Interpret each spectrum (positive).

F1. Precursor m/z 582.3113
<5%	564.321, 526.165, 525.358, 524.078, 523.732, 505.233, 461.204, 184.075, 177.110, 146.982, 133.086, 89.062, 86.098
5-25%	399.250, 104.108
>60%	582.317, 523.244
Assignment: Fragments: 523.244 C25H41NaO8P+, 104.108 C5H14NO+. Probably PC 20:3, C28H50NO8P, as [M+Na]+. Confidence 0.84. It comes off at 6.2 min.

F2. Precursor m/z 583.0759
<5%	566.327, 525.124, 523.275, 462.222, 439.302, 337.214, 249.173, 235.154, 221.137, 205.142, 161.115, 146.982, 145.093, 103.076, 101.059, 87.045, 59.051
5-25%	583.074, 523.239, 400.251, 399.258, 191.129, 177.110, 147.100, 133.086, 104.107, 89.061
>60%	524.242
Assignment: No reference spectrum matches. No confident formula. By mass alone: 104.107 C5H14NO+, 89.061 C4H9O2+. It comes off at 6.2 min.

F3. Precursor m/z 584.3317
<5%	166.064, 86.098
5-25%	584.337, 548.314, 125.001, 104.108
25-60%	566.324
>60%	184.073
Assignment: Main product ions: 566.324 C30H49NO7P+, 548.314 C30H47NO6P+, 184.073 C5H15NO4P+, 125.001 C2H6O4P+, 104.108 C5H14NO+. Ion C30H51NO8P+, likely [M+H]+ of C30H50NO8P; structure open. Class: Glycerophospholipids. Confidence 0.93. It comes off at 6.2 min.

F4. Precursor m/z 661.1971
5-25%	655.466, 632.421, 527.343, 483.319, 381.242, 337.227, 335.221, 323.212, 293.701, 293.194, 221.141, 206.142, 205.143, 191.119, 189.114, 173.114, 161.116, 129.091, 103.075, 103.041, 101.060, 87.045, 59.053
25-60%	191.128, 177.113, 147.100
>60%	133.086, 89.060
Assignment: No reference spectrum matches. No confident formula. By mass alone: 89.060 C4H9O2+, 87.045 C4H7O2+. Possible markers: 89.060 (polyethylene glycol unit). It comes off at 6.2 min.

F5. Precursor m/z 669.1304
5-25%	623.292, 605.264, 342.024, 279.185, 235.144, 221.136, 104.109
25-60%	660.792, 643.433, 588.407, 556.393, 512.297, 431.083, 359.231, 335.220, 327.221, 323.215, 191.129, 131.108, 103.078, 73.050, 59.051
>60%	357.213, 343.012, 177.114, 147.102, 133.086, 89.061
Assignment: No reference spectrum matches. No confident formula. By mass alone: 131.108 C7H15O2+, 89.061 C4H9O2+. Possible markers: 89.061 (polyethylene glycol unit). It comes off at 6.2 min.

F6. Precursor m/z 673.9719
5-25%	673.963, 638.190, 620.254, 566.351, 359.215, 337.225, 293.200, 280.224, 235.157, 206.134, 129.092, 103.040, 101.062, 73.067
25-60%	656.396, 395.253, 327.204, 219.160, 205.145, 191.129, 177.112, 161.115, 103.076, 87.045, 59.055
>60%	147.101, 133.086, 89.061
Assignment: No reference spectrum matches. No confident formula. By mass alone: 103.040 C4H7O3+, 89.061 C4H9O2+, 87.045 C4H7O2+. Possible markers: 89.061 (polyethylene glycol unit). It comes off at 6.2 min.

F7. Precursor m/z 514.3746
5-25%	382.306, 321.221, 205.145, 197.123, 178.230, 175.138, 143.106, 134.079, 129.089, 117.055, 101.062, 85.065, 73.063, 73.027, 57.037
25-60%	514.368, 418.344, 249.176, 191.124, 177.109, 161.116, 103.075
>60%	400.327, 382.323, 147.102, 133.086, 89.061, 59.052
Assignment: Ion formula probably C28H52NO7+. This scan alone may not settle the call. Confidence 0.76. It comes off at 6.2 min.

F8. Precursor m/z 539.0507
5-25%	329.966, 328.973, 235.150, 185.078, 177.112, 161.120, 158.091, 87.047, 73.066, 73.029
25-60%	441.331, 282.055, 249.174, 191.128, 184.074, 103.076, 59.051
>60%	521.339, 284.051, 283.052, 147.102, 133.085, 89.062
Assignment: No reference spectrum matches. No confident formula. By mass alone: 73.066 C4H9O+, 73.029 C3H5O2+. It comes off at 6.3 min.

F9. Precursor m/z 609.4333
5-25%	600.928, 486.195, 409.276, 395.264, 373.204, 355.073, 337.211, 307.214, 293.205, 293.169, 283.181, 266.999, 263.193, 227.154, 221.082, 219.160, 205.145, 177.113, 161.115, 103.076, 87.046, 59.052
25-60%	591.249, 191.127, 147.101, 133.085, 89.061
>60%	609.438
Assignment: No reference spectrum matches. No confident formula. By mass alone: 89.061 C4H9O2+, 87.046 C4H7O2+. Possible markers: 89.061 (polyethylene glycol unit). It comes off at 6.3 min.

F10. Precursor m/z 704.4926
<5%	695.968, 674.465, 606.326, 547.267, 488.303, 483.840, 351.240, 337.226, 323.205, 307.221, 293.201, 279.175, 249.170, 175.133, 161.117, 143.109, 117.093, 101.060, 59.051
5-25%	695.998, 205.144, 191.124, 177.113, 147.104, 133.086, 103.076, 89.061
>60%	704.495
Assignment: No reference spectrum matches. No confident formula. By mass alone: 117.093 C6H13O2+, 89.061 C4H9O2+. Possible markers: 89.061 (polyethylene glycol unit). It comes off at 6.3 min.

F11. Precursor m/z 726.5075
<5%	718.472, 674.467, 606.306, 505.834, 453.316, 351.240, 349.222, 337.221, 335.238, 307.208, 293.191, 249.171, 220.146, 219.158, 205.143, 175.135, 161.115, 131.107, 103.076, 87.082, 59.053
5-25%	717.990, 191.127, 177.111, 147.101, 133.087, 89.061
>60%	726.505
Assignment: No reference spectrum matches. No confident formula. By mass alone: 89.061 C4H9O2+, 87.082 C5H11O+. Possible markers: 89.061 (polyethylene glycol unit). It comes off at 6.3 min.

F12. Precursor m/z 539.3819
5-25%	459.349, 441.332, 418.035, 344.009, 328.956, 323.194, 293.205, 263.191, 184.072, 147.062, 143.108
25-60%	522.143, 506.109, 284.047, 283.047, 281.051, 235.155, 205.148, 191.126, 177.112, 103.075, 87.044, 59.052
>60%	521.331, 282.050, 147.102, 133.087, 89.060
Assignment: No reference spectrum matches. No confident formula. By mass alone: 143.108 C8H15O2+, 89.060 C4H9O2+, 87.044 C4H7O2+. Possible markers: 89.060 (polyethylene glycol unit). It comes off at 6.3 min.

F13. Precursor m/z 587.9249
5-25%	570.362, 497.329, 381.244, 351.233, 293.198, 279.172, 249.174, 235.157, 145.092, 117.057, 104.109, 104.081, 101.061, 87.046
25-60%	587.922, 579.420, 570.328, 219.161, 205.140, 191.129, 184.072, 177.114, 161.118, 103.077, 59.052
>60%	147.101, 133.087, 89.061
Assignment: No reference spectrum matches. No confident formula. By mass alone: 104.109 C5H14NO+, 103.077 C5H11O2+, 89.061 C4H9O2+. Possible markers: 89.061 (polyethylene glycol unit). It comes off at 6.3 min.

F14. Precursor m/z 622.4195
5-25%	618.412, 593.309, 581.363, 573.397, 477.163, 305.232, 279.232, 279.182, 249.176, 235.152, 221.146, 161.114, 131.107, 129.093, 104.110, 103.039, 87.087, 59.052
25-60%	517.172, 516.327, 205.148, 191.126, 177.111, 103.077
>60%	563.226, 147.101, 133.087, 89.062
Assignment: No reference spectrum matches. No confident formula. By mass alone: 103.039 C4H7O3+. It comes off at 6.3 min.

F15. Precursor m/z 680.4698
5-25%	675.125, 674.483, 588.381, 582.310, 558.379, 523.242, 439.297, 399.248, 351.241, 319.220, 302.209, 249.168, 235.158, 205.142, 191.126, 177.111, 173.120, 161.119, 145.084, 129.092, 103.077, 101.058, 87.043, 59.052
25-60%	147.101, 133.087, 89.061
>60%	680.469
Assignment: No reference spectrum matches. No confident formula. By mass alone: 103.077 C5H11O2+, 89.061 C4H9O2+. Possible markers: 89.061 (polyethylene glycol unit). It comes off at 6.3 min.

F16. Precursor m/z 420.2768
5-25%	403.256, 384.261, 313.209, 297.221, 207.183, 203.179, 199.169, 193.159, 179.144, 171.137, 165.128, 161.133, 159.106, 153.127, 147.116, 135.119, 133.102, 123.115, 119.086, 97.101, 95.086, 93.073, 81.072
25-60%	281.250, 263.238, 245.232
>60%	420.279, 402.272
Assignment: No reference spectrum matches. No confident formula. Neutral losses: NH3 to 403.256, 2 H2O to 384.261. By mass alone: 161.133 C12H17+, 133.102 C10H13+, 97.101 C7H13+, 95.086 C7H11+, 81.072 C6H9+. It comes off at 6.3 min.

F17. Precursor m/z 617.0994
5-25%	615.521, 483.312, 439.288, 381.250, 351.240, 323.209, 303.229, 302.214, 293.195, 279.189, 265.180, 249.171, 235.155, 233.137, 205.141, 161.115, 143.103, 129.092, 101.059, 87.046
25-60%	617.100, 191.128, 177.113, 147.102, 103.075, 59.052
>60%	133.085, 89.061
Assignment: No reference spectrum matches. No confident formula. By mass alone: 89.061 C4H9O2+, 87.046 C4H7O2+. Possible markers: 89.061 (polyethylene glycol unit). It comes off at 6.3 min.

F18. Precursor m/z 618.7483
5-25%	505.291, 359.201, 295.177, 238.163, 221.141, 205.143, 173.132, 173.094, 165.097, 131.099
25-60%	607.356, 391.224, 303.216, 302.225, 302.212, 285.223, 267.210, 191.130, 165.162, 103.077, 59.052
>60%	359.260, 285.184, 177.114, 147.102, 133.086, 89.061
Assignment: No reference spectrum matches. No confident formula. By mass alone: 103.077 C5H11O2+, 89.061 C4H9O2+. Possible markers: 89.061 (polyethylene glycol unit). It comes off at 6.3 min.

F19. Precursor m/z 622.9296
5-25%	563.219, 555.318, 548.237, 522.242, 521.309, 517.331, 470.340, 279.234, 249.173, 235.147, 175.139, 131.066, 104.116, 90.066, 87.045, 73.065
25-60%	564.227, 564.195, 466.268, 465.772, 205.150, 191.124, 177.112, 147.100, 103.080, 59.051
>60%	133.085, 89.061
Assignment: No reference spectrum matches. No confident formula. By mass alone: 89.061 C4H9O2+, 87.045 C4H7O2+. Possible markers: 89.061 (polyethylene glycol unit). It comes off at 6.3 min.

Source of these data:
Source: Homo sapiens
MS platform: Q-Tof Premier
Study design: Serum metabolomics of human samples analysed by LC-MS on a Q-Tof Premier.
Material: serum
Method: Q-Tof Premier
Dataset: serum metabolomics
Accession: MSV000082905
